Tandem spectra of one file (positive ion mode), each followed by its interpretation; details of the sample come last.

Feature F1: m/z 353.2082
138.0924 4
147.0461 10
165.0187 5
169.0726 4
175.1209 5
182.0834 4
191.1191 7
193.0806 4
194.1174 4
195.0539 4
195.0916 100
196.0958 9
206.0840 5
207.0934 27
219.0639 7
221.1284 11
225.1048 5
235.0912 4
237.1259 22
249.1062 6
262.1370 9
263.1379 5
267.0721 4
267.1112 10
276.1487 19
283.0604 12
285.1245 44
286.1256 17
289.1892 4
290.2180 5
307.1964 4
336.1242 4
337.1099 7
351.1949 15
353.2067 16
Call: Ion formula probably C18H29N2O5+. This scan alone may not settle the call. Some main peaks are unassigned, so the spectrum may be mixed. Elutes at 4.3 min.

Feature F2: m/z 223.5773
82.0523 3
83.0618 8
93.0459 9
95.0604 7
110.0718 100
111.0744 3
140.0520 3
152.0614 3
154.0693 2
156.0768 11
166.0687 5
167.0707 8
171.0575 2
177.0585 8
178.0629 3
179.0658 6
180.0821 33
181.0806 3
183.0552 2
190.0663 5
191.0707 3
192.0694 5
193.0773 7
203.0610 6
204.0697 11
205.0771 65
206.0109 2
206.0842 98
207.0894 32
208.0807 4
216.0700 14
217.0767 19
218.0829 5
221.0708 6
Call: No annotation. Elutes at 4.2 min.

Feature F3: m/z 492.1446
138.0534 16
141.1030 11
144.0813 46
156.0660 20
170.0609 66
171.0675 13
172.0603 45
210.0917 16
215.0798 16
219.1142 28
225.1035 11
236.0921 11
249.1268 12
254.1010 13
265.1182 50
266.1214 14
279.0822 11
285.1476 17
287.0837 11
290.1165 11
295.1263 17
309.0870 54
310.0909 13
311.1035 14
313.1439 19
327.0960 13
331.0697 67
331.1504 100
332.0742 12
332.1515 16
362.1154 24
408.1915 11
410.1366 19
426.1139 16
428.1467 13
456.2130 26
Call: Low-mass fragments fit 156.0660 C7H10NO3+, 144.0813 C10H10N+, 141.1030 C7H13N2O+. Elutes at 4.1 min.

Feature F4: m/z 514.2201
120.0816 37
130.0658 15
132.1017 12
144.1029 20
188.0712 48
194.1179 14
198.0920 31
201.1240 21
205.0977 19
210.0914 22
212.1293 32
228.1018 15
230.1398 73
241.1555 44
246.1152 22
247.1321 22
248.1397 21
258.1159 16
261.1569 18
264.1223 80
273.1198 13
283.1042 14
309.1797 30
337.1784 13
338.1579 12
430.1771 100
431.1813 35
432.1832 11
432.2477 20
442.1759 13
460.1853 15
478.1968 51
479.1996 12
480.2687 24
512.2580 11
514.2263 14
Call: Low-mass fragments fit 144.1029 C7H14NO2+, 130.0658 C9H8N+, 120.0816 C8H10N+. Commonly read as 120.0816 (phenylalanine immonium), though other structures fit. Elutes at 3.7 min.

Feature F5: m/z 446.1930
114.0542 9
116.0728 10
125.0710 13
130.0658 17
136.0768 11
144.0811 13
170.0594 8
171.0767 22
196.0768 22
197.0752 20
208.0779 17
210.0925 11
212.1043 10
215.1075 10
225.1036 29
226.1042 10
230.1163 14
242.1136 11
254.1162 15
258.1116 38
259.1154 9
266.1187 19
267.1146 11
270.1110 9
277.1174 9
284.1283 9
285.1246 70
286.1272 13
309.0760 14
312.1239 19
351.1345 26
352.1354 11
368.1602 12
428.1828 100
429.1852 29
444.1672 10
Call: Neutral losses: H2O to 428.1828. Low-mass fragments fit 171.0767 C7H11N2O3+, 144.0811 C10H10N+, 130.0658 C9H8N+, 125.0710 C6H9N2O+. Commonly read as 130.0658 (indole methylene), though other structures fit. Elutes at 3.7 min.

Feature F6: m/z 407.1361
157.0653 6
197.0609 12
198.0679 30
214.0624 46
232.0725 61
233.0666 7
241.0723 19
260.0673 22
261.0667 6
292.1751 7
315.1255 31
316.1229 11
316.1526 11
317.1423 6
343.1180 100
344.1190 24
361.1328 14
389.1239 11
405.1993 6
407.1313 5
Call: C21H19N4O5+; most likely C21H18N4O5 as [M+H]+. No structure assigned. Likely class: Carboxylic acids and derivatives. Confidence 0.85. Elutes at 4.6 min.
Peak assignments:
- 157.0653 C11H9O+
- 197.0609 C13H9O2+
- 198.0679 C13H10O2+•
- 214.0624 C11H8N3O2+
- 232.0725 C11H10N3O3+
- 241.0723 C12H9N4O2+
- 260.0673 C12H10N3O4+
- 261.0667 C16H9N2O2+
- 315.1255 C19H15N4O+ loss of C2H4O4
- 343.1180 C17H17N3O5+•

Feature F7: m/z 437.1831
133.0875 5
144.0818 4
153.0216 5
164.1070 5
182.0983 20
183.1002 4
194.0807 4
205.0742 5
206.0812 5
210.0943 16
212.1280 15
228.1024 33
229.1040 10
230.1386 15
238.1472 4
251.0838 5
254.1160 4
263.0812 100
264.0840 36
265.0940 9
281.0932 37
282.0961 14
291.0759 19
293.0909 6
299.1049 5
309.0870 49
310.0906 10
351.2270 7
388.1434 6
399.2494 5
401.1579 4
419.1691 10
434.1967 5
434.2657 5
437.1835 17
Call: The ion is C23H25N4O5+. Elutes at 4.3 min.

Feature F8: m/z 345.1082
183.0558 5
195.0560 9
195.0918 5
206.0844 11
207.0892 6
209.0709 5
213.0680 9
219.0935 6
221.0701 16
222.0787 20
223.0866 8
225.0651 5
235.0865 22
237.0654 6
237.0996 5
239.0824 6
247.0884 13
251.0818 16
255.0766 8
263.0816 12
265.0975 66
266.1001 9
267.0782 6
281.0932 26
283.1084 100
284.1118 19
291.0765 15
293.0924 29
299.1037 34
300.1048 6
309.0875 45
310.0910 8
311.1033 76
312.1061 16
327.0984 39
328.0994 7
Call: C17H17N2O6+; most likely C17H16N2O6 as [M+H]+. No structure assigned. Confidence 0.84. Elutes at 4.2 min.
Peak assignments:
- 183.0558 C11H7N2O+
- 195.0560 C12H7N2O+
- 195.0918 C13H11N2+
- 206.0844 C14H10N2+•
- 209.0709 C13H9N2O+
- 222.0787 C14H10N2O+•
- 223.0866 C14H11N2O+
- 235.0865 C15H11N2O+
- 239.0824 C14H11N2O2+
- 247.0884 C16H11N2O+ loss of CH6O5
- 251.0818 C15H11N2O2+ loss of C2H6O4
- 255.0766 C14H11N2O3+ loss of C3H6O3
- 263.0816 C16H11N2O2+ loss of CH6O4
- 265.0975 C16H13N2O2+ loss of CH4O4
- 267.0782 C15H11N2O3+ loss of C2H6O3
- 281.0932 C16H13N2O3+ loss of CH2O2 + H2O
- 283.1084 C16H15N2O3+ loss of CH2O3
- 291.0765 C17H11N2O3+ loss of 3 H2O
- 299.1037 C16H15N2O4+ loss of CH2O2
- 309.0875 C17H13N2O4+ loss of 2 H2O
- 327.0984 C17H15N2O5+ loss of H2O

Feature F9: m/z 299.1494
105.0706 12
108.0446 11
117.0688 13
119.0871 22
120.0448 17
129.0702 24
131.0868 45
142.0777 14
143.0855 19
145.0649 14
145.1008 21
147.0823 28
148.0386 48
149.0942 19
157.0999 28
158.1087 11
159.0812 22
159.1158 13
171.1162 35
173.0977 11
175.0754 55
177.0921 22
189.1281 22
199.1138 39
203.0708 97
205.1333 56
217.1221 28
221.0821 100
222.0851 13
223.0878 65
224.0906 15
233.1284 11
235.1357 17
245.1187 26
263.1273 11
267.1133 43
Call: Neutral losses: 2 H2O to 263.1273, 3 H2O to 245.1187. Low-mass fragments fit 108.0446 C6H6NO+, 105.0706 C8H9+. Elutes at 3.8 min.

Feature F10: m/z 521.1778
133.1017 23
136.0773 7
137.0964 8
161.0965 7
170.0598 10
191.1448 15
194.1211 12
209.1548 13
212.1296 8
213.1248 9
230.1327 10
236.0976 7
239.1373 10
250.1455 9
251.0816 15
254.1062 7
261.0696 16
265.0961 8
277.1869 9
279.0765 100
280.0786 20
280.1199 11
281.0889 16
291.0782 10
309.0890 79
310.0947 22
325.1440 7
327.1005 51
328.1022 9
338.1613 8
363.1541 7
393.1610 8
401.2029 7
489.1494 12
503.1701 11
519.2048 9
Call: Low-mass fragments fit 137.0964 C9H13O+, 133.1017 C10H13+. Elutes at 4.0 min.

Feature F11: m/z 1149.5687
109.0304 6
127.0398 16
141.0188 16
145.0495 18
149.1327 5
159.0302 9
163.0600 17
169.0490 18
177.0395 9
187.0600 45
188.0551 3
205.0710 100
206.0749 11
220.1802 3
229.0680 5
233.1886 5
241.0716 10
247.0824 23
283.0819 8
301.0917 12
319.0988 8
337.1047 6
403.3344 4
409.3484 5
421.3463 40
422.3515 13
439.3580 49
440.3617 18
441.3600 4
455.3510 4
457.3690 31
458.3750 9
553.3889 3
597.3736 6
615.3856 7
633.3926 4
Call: [M+H]+ of C55H88O25; a weak lead is CC(=O)OC1C(OC2OC(C)C(O)C(O)C2O)C(C)(C)CC2C3=CCC4C5(C)CCC(OC6OC(C(=O)O)C(O)C(OC7OC(CO)C(O)C7O)C6OC6OC(CO)C(O)C(O)C6O)C(C)(C)C5CCC4(C)C3(C)CC(O)C21CO or something close to it. Confidence 0.51. Elutes at 4.7 min.
Peak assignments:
- 127.0398 C6H7O3+
- 141.0188 C6H5O4+
- 145.0495 C6H9O4+
- 149.1327 C11H17+
- 159.0302 C6H7O5+
- 163.0600 C6H11O5+
- 177.0395 C6H9O6+
- 187.0600 C8H11O5+
- 205.0710 C8H13O6+
- 241.0716 C11H13O6+
- 247.0824 C10H15O7+
- 283.0819 C13H15O7+
- 301.0917 C13H17O8+
- 409.3484 C29H45O+
- 421.3463 C30H45O+
- 439.3580 C30H47O2+
- 457.3690 C30H49O3+

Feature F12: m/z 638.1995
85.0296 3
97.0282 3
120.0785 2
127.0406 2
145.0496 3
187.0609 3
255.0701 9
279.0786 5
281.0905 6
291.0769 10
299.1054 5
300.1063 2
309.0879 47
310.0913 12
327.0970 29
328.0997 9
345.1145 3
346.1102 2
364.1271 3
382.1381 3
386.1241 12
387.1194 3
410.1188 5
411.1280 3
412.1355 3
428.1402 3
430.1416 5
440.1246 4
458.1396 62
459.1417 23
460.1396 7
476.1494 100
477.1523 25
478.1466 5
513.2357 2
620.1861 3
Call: Tentative formulas, best first: C31H32N3O12+ (score 0.50, explains 97%). Elutes at 4.7 min.

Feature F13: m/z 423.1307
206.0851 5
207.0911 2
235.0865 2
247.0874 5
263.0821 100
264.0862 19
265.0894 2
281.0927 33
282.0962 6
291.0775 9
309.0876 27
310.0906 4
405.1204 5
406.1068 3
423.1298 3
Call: Tentative formulas, best first: C21H19N4O6+ (score 0.87, explains 85%). The first would be C21H18N4O6 as [M+H]+. Assuming C21H19N4O6+: fragments: 405.1204 C21H17N4O5+, 309.0876 C17H13N2O4+, 291.0775 C17H11N2O3+, 281.0927 C16H13N2O3+, 263.0821 C16H11N2O2+, 247.0874 C16H11N2O+. Elutes at 4.5 min.

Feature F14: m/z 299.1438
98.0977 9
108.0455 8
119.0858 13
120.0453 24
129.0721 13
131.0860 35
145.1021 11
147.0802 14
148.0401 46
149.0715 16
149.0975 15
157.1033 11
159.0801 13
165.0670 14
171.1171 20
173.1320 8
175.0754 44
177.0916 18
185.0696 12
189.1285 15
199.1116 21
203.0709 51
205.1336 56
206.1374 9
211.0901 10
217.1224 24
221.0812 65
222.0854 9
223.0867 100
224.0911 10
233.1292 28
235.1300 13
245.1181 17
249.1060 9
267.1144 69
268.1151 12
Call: Low-mass fragments fit 145.1021 C11H13+, 131.0860 C10H11+, 119.0858 C9H11+. Elutes at 3.8 min.

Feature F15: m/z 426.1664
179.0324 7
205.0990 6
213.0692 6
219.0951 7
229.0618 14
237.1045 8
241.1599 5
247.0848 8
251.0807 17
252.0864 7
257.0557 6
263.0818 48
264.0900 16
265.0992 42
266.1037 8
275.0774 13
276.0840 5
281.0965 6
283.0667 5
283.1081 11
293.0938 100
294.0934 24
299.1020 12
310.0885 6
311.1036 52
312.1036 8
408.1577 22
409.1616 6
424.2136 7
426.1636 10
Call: Ion formula probably C22H24N3O6+. Confidence 0.70. Elutes at 4.6 min.
Peak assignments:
- 229.0618 C12H9N2O3+
- 241.1599 C17H21O+
- 257.0557 C13H9N2O4+
- 263.0818 C16H11N2O2+
- 264.0900 C16H12N2O2+•
- 281.0965 C21H13O+
- 283.1081 C16H15N2O3+
- 293.0938 C17H13N2O3+
- 311.1036 C17H15N2O4+
- 312.1036 C21H14NO2+
- 408.1577 C22H22N3O5+ loss of H2O
- 426.1636 C22H24N3O6+ (precursor)

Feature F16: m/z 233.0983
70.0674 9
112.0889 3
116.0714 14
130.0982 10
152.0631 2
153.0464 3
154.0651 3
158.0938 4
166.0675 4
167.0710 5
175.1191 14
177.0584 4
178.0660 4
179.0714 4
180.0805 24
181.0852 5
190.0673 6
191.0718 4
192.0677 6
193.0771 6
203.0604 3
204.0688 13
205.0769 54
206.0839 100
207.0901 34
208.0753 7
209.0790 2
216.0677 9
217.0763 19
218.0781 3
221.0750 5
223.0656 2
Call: Unassigned. Elutes at 4.3 min.

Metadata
Source given for the study: food fermentation metagenome
Mass spectrometer: maXis
Preparation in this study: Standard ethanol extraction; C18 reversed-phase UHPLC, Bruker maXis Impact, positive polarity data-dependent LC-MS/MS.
Sample metadata: extract: ethanol; material: Miso_fermented_soybean_paste; food description: Organic Traditional Red Miso - Miso Master Organic - miso paste (very brown); dose: 10 uL injection; method: maXis Impact, C18 RP-UHPLC, positive mode LC-MS/MS
Project: GFOP - Food - Plate4 fermented
MassIVE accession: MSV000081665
